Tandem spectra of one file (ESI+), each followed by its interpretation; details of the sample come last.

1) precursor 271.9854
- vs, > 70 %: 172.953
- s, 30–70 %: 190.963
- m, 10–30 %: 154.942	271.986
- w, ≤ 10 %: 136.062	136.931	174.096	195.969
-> Likely inorganic or metal-containing ion. Retention time: 3.3 min.

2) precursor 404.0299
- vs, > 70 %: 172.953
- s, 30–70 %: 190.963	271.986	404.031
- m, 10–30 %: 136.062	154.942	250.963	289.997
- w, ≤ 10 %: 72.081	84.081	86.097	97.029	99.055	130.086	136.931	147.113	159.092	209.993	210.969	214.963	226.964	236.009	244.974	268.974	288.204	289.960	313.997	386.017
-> Likely inorganic or metal-containing ion. A better scan would help confirm this. Retention time: 3.3 min.

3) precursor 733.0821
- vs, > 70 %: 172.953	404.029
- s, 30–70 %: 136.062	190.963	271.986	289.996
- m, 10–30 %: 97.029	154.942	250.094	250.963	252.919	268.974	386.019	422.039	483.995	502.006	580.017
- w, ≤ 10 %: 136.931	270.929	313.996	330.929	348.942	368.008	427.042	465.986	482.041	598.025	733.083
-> By mass alone: 136.062 C5H6N5+, 97.029 C5H5O2+. Retention time: 3.3 min.

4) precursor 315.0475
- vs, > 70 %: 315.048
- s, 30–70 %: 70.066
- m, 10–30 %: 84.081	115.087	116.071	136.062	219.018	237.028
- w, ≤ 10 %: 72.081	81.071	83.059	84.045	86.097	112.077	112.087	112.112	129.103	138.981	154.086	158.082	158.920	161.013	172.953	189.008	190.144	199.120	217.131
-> By mass alone: 154.086 C8H12NO2+, 116.071 C5H10NO2+, 112.112 C7H14N+, 112.087 C5H10N3+, 86.097 C5H12N+, 84.081 C5H10N+, 84.045 C4H6NO+, 81.071 C6H9+, 72.081 C4H10N+, 70.066 C4H8N+. Retention time: 3.4 min.

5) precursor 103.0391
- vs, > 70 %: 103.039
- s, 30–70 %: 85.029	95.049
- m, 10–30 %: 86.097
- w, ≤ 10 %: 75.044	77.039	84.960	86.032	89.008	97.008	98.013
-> Neutral losses: H2O to 85.029, CO to 75.044. By mass alone: 85.029 C4H5O2+, 75.044 C3H7O2+. Retention time: 3.4 min.

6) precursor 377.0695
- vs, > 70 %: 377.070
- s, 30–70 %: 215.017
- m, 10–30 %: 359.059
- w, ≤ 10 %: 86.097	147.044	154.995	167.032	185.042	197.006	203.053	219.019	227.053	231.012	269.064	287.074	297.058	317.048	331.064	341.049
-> Neutral losses: H2O to 359.059, C6H10O5 to 215.017. By mass alone: 86.097 C5H12N+. Retention time: 3.4 min.

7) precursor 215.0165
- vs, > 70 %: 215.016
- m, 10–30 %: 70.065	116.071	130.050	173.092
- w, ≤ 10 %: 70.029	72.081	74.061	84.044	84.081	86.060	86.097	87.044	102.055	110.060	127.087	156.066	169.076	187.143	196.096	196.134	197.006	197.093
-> Neutral losses: H2O to 197.006. Retention time: 3.5 min.

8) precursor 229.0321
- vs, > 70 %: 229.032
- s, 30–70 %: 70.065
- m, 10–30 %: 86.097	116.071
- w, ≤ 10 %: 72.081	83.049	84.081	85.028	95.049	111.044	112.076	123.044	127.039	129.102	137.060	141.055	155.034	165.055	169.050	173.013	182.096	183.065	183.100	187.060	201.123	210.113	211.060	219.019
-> By mass alone: 127.039 C6H7O3+, 85.028 C4H5O2+. Retention time: 3.5 min.

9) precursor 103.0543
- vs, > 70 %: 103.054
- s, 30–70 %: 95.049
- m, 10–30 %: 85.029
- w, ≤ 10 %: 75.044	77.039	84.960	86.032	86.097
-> By mass alone: 77.039 C6H5+. Retention time: 3.5 min.

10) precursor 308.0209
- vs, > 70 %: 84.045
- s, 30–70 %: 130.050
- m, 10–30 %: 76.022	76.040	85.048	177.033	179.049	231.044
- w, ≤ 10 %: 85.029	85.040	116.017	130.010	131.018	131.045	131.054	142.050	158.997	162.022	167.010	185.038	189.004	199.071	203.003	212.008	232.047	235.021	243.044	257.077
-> By mass alone: 85.040 C3H5N2O+, 84.045 C4H6NO+, 76.040 C2H6NO2+. Retention time: 3.5 min.

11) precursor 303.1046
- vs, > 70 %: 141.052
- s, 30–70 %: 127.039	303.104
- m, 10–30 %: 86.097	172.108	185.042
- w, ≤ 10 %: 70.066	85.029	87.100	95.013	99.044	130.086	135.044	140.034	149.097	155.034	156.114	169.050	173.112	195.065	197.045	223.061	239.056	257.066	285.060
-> Neutral losses: C6H10O5 to 141.052. By mass alone: 140.034 C6H6NO3+, 130.086 C6H12NO2+, 127.039 C6H7O3+, 86.097 C5H12N+, 70.066 C4H8N+. Retention time: 3.5 min.

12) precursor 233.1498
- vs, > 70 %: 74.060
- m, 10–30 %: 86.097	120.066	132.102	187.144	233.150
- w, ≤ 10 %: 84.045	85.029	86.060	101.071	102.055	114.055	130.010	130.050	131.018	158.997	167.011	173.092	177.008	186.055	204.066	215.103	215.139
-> Ion C10H21N2O4+, likely [M+H]+ of C10H20N2O4; structure open. Class: Carboxylic acids and derivatives. Retention time: 3.5 min.
Peak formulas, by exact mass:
74.060 C3H8NO+
85.029 C4H5O2+
86.060 C4H8NO+
86.097 C5H12N+
102.055 C4H8NO2+
120.066 C4H10NO3+
130.050 C5H8NO3+
132.102 C6H14NO2+
173.092 C7H13N2O3+ loss of C3H8O
187.144 C9H19N2O2+ loss of CH2O2
215.139 C10H19N2O3+ loss of H2O
233.150 C10H21N2O4+ precursor
Structure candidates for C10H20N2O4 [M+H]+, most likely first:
Threonylleucine, CC(C)CC(NC(=O)C(N)C(C)O)C(=O)O, p=0.30
Thr-Ile, CCC(C)C(NC(=O)C(N)C(C)O)C(=O)O, p=0.10
not listed, p=0.60

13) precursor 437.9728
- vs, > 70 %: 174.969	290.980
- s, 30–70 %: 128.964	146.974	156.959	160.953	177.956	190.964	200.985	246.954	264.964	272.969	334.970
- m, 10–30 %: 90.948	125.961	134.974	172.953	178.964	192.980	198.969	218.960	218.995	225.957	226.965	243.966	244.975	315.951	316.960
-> Likely inorganic or metal-containing ion. Retention time: 3.5 min.

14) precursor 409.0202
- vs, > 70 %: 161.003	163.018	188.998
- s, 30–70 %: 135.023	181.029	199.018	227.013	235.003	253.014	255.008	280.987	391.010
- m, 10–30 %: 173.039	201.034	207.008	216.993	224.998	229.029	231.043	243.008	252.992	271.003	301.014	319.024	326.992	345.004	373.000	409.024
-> Likely metal adduct ion. Retention time: 3.6 min.

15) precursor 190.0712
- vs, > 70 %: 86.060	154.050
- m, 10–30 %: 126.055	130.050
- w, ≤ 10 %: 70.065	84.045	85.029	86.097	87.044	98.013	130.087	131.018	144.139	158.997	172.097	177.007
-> Ion C7H12NO5+, likely [M+H]+ of C7H11NO5; structure open. Retention time: 3.6 min.
Peak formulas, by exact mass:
70.065 C4H8N+
86.060 C4H8NO+
126.055 C6H8NO2+ loss of CH2O2 + H2O
130.050 C5H8NO3+ loss of C2H4O2
154.050 C7H8NO3+ loss of 2 H2O
Structure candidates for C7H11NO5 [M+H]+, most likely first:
4-[(2-carboxyacetyl)amino]butanoic acid, O=C(O)CCCNC(=O)CC(=O)O (in silico), p=0.16
O=C(O)CCCNC(=O)C(=O)CO (in silico), p=0.03
not listed, p=0.81

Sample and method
Species: Solanum lycopersicum
Mass spectrometer: Q Exactive
Preparation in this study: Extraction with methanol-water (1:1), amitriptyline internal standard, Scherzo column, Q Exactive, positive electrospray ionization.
This injection: extract: methanol-water (1:1); material: Endocarp; method: Scherzo column, positive ESI, Q Exactive
Project: Tomato Endophyte Positive Mode
